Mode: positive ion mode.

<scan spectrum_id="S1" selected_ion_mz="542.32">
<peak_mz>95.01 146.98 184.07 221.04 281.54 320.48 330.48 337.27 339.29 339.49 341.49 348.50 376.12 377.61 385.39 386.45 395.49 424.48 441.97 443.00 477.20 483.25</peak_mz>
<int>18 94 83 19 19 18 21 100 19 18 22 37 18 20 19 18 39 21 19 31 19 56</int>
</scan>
Ion formula C26H50NNaO7P+; adduct and structure open. Another ion of the same compound would help confirm this. Retention time: 362 s.

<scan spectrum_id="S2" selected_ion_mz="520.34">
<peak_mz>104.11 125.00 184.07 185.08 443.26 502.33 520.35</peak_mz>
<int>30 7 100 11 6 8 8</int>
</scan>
Tentatively the lipid LPC 18:2 (C26H50NO7P, [M+H]+). This scan alone may not settle the call. Retention time: 366 s.

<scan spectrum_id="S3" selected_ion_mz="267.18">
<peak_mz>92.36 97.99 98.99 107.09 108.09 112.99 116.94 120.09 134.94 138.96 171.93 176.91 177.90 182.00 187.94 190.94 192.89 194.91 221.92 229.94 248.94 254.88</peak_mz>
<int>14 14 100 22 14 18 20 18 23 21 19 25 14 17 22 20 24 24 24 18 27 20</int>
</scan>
Ion formula C12H28O4P+; adduct and structure open. This scan alone may not settle the call. Retention time: 368 s.

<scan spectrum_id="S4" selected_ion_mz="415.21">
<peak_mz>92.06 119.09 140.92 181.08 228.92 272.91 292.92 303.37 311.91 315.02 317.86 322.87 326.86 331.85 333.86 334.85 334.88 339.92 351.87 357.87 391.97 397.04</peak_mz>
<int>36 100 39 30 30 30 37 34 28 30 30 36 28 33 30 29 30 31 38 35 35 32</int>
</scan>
Tentative composition C22H32NaO6+. This scan alone may not settle the call. Retention time: 362 s.

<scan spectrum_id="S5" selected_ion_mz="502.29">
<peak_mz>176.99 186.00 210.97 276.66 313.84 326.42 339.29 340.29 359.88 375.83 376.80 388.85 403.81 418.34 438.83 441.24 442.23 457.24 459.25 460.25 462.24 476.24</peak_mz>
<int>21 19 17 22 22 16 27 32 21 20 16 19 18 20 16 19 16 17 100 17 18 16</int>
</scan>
Ion formula C23H46NNaO7P+; adduct and structure open. This scan alone may not settle the call. Retention time: 382 s.

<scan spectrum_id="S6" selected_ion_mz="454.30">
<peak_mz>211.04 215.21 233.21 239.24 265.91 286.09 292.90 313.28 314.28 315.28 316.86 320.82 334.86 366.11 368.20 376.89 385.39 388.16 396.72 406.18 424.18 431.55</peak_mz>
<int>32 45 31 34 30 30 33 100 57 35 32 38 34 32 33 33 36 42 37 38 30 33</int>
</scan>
Tentative composition C21H45NO7P+. This scan alone may not settle the call. Retention time: 373 s.

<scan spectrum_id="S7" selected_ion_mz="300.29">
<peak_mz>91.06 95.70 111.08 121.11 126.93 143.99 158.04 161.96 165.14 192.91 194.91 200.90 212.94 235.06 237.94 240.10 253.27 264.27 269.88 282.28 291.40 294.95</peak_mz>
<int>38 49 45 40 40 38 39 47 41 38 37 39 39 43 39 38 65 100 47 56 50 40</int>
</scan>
Ion formula C18H38NO2+; adduct and structure open. This scan alone may not settle the call. Retention time: 352 s.

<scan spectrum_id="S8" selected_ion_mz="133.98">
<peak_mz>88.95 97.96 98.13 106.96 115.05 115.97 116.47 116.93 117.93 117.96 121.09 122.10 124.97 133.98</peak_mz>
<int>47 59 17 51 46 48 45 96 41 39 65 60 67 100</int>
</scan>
Reads as inorganic or metal-containing ion. This scan alone may not settle the call. Retention time: 359 s.

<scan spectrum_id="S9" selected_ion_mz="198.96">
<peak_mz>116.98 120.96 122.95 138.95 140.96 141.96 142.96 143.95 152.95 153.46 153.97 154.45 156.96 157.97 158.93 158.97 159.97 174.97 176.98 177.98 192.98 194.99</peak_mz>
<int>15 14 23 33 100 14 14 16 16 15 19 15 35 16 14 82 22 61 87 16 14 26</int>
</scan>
Reads as inorganic or metal-containing ion. This scan alone may not settle the call. Retention time: 360 s.

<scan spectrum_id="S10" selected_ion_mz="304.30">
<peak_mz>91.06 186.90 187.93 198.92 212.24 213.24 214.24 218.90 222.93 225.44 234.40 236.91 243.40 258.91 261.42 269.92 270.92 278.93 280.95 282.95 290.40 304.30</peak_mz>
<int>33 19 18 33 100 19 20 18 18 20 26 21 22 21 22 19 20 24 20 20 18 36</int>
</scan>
Ion formula C21H38N+; adduct and structure open. This scan alone may not settle the call. Retention time: 367 s.

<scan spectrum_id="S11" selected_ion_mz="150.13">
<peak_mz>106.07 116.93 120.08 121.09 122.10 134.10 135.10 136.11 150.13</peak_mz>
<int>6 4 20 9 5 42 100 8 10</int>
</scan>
Ion formula C10H16N+; adduct and structure open. Class: Pyridines and derivatives. This scan alone may not settle the call. Retention time: 367 s.

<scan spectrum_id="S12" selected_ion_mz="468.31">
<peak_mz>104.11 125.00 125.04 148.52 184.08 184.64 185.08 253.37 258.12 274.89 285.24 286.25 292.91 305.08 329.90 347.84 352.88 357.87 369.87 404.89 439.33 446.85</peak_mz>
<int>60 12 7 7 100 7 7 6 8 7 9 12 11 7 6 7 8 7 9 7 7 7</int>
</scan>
Ion formula C22H47NO7P+; adduct and structure open. Class: Glycerophospholipids. This scan alone may not settle the call. Retention time: 345 s.

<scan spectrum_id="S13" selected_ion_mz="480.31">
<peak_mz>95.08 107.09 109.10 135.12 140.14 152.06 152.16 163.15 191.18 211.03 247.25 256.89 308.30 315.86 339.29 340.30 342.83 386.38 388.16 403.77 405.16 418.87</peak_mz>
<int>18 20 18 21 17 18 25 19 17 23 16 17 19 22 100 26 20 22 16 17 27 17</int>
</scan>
Tentative composition C23H47NO7P+. This scan alone may not settle the call. Retention time: 376 s.

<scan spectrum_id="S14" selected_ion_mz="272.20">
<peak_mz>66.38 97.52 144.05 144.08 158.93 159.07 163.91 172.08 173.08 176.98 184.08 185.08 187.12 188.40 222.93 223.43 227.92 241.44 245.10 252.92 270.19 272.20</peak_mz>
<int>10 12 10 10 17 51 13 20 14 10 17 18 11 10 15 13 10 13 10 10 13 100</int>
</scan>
Tentative composition C18H26NO+. This scan alone may not settle the call. Retention time: 353 s.

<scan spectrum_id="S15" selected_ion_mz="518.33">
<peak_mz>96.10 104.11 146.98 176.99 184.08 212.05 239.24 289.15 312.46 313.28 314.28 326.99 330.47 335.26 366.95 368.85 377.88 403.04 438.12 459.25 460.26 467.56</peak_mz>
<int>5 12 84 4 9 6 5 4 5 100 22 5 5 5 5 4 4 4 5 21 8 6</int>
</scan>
Tentatively the lipid LPC 16:0 (C24H50NO7P, [M+Na]+). This scan alone may not settle the call. Retention time: 371 s.

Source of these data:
Sample origin: Homo sapiens
MS platform: maXis
Preparation in this study: Mucus samples analysed by UPLC-MS/MS on a maXis QTOF instrument.
Study design: Mucus samples from cystic fibrosis patients (paired lung and sinus), non-CF sinusitis patients and healthy controls were profiled by LC-MS/MS. The design allows comparing sample site (lung vs sinus) within patients.
This injection: material: lung mucus (sputum)
Dataset: CF sinusitis samples
MassIVE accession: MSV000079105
